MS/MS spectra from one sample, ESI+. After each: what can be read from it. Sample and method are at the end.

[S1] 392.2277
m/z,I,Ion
70.0755,11,
71.0854,16,C5H11+
97.0645,11,C6H9O+
109.9313,10,
149.0234,100,C8H5O3+
150.0270,30,
167.0344,10,C8H7O4+
192.0484,10,
Result: [M+NH4]+ of C18H30O8; a weak lead is CCC=CCC1C(CC(=O)O)CCC1OC1OC(CO)C(O)C(O)C1O or something close to it. This spectrum alone may not be enough to confirm it. The spectrum may be mixed. RT = 9.5 min Energy setting: 30.
Structure candidates for C18H30O8 [M+NH4]+, most likely first: CCC=CCC1C(CC(=O)O)CCC1OC1OC(CO)C(O)C(O)C1O, p=27%; CCC=CCC1CCC(OC2OC(CO)C(O)C(O)C2O)C1CC(=O)O, p=4%; other, p=69%

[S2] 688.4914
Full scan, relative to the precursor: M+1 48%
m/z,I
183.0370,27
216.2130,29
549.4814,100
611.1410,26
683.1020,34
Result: Tentative composition C37H71NO8P+. RT = 9.6 min Energy setting: 30.

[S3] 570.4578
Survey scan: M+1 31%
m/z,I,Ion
81.0697,26,C6H9+
89.0599,100,C4H9O2+
95.0854,37,C7H11+
133.0859,77,C6H13O3+
177.1120,33,C8H17O4+
225.2229,30,
437.0136,26,
Result: Ion C29H64NO9+, likely [M+NH4]+ of C29H60O9; structure open. RT = 9.6 min Energy setting: 30.
Structure candidates for C29H60O9 [M+NH4]+, most likely first: CCCCCCCCCCCCCOCCOCCOCCOCCOCCOCCOCCOCCO, p=30%; CC(C)CCCCCCCCCCOCCOCCOCCOCCOCCOCCOCCOCCO, p=5%; CCCCCCCCCCCCOCC(C)OCCOCCOCCOCCOCCOCCOCCO, p=4%; other, p=61%

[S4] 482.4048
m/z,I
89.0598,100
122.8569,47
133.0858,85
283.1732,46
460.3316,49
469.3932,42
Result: Ion C25H56NO7+, likely [M+NH4]+ of C25H52O7; structure open. A better scan would help confirm this. RT = 9.5 min Energy setting: 30.
Structure candidates for C25H52O7 [M+NH4]+, most likely first: CCCCCCCCCCCCCOCCOCCOCCOCCOCCOCCO, p=34%; other, p=66%

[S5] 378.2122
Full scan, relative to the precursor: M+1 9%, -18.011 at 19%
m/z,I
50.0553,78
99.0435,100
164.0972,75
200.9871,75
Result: Composition C17H32NO8+; not identified further. A better scan would help confirm this. Some main peaks are unassigned, so the spectrum may be mixed. RT = 9.6 min Energy setting: 30.

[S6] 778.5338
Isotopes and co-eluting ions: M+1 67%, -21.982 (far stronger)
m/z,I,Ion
86.0963,30,C5H12N+
146.9814,100,C2H5NaO4P+
184.0738,30,
319.8528,12,
573.4858,23,
595.4641,85,
719.4698,41,
778.5388,17,precursor
Result: Tentative composition C42H78NNaO8P+. RT = 9.6 min Energy setting: 30.

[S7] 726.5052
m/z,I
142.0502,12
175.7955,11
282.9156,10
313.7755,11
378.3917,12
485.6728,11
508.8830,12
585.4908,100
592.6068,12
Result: Composition C40H73NO8P+; not identified further. A better scan would help confirm this. RT = 9.5 min Energy setting: 30.

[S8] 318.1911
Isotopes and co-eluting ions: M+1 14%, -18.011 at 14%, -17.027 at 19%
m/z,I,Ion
97.0645,83,C6H9O+
99.0441,75,C5H7O2+
101.0598,98,C5H9O2+
112.9978,80,
126.8653,78,
157.0866,100,C8H13O3+
177.1268,77,C12H17O+
Result: Tentative composition C15H28NO6+. A better scan would help confirm this. RT = 9.6 min Energy setting: 30.

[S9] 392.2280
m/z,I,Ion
57.0701,8,C4H9+
71.0856,15,C5H11+
78.9769,8,
101.0594,7,C5H9O2+
130.0119,8,
149.0233,100,C8H5O3+
150.0267,38,
167.0341,9,C8H7O4+
236.0783,8,
Result: Tentative composition C18H34NO8+. This ion alone may not settle the call. The spectrum may be mixed. RT = 9.6 min Energy setting: 30.

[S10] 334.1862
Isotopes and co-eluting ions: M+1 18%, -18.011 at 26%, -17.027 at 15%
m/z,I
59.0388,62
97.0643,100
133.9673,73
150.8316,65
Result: Tentative composition C15H28NO7+. A better scan would help confirm this. Some main peaks are unassigned, so the spectrum may be mixed. RT = 9.6 min Energy setting: 30.

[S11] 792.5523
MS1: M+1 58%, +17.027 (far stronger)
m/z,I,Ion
86.0965,5,C5H12N+
146.9816,4,
166.8591,3,
184.0732,100,C5H15NO4P+
448.9289,3,
Result: Tentative composition C45H79NO8P+. RT = 9.6 min Energy setting: 30.

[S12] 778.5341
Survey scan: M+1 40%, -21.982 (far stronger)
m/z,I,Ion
86.0220,13,CH5NNaO2+
86.0964,35,C5H12N+
91.9583,13,
146.9814,79,C2H5NaO4P+
184.0739,24,
573.4872,36,C37H65O4+
595.4722,100,C39H63O4+
719.4622,37,C39H69NaO8P+ loss of C3H9N
778.5380,27,precursor
Result: Tentative composition C42H78NNaO8P+. RT = 9.5 min Energy setting: 30.

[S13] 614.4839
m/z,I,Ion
89.0596,100,C4H9O2+
103.0333,30,
133.0859,90,C6H13O3+
261.9750,41,
302.8159,41,
Result: Ion C31H68NO10+, likely [M+NH4]+ of C31H64O10; structure open. RT = 9.5 min Energy setting: 30.
Structure candidates for C31H64O10 [M+NH4]+, most likely first: CCCCCCCCCCCCCOCCOCCOCCOCCOCCOCCOCCOCCOCCO, p=18%; other, p=82%

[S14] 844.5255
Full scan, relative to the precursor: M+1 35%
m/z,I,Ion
162.9559,93,C2H5KO4P+
184.0728,100,
364.7028,21,
785.4559,62,
844.5295,27,precursor
Result: Probably PC 38:6, C46H80NO8P, as [M+K]+. This ion alone may not settle the call. RT = 9.5 min Energy setting: 30.

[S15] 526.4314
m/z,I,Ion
89.0599,100,
133.0862,72,
201.8041,23,
323.9375,28,
327.2010,40,C14H31O8+
Result: Tentative composition C27H60NO8+. RT = 9.6 min Energy setting: 30.

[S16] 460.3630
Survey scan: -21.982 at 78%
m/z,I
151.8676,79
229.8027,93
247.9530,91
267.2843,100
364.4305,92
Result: Tentative composition C25H50NO6+. A better scan would help confirm this. Some main peaks are unassigned, so the spectrum may be mixed. RT = 9.5 min Energy setting: 30.

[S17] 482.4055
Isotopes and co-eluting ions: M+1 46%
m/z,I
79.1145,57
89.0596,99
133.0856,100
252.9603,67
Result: Ion C25H56NO7+, likely [M+NH4]+ of C25H52O7; structure open. Class: Organooxygen compounds. A better scan would help confirm this. RT = 9.6 min Energy setting: 30.
Structure candidates for C25H52O7 [M+NH4]+, most likely first: CCCCCCCCCCCCCOCCOCCOCCOCCOCCOCCO, p=34%; other, p=66%

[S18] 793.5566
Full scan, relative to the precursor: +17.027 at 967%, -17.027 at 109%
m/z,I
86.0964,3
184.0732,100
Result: Ion C45H79NO8P+, likely [M+H]+ of C45H78NO8P; structure open. The selected precursor is its M+1 isotope peak. RT = 9.6 min Energy setting: 30.

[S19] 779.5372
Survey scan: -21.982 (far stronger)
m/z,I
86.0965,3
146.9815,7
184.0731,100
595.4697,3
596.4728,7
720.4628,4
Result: Tentative composition C42H78NNaO8P+. The selected precursor is its M+1 isotope peak. RT = 9.6 min Energy setting: 30.

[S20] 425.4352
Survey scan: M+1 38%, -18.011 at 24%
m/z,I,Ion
57.0699,71,C4H9+
71.0858,40,C5H11+
83.0855,44,C6H11+
85.1004,54,C6H13+
97.1013,100,C7H13+
111.1164,40,C8H15+
Result: Ion C28H57O2+, likely [M+H]+ of C28H56O2; structure open. RT = 9.5 min Energy setting: 30.
Structure candidates for C28H56O2 [M+H]+, most likely first: octacosanoate, CCCCCCCCCCCCCCCCCCCCCCCCCCCC(=O)O, p=15%; ethyl hexacosanoate, CCCCCCCCCCCCCCCCCCCCCCCCCC(=O)OCC, p=5%; octacos-10-ene-1,12-diol, CCCCCCCCCCCCCCCCC(O)C=CCCCCCCCCCO, p=4%; other, p=76%

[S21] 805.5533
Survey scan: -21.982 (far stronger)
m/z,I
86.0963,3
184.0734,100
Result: Tentative composition C44H80NNaO8P+. Class: Glycerophospholipids. The selected precursor is its M+1 isotope peak. RT = 9.6 min Energy setting: 30.

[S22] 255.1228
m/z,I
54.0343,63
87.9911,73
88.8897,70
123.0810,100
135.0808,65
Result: Tentative composition C13H19O5+. This ion alone may not settle the call. Some main peaks are unassigned, so the spectrum may be mixed. The spectrum may be mixed. RT = 9.6 min Energy setting: 30.

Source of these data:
Organism: Caenorhabditis elegans
Mass spectrometer: Thermo Orbitrap ID-X Tribrid
Study design: Lipidomics of C. elegans comparing wild type, osm-8 null mutants and osm-8; ptr-23 double mutants grown under isotonic conditions. The study asks how skin-expressed osm-8 and ptr-23 alter lysosomal lipids such as BMP.
Method: positive mode lipidomics, C18
Time: day 1 adult
Medium: NGM plates with OP50, 51 mM NaCl
Material: whole worms (day 1 adults)
Genotype: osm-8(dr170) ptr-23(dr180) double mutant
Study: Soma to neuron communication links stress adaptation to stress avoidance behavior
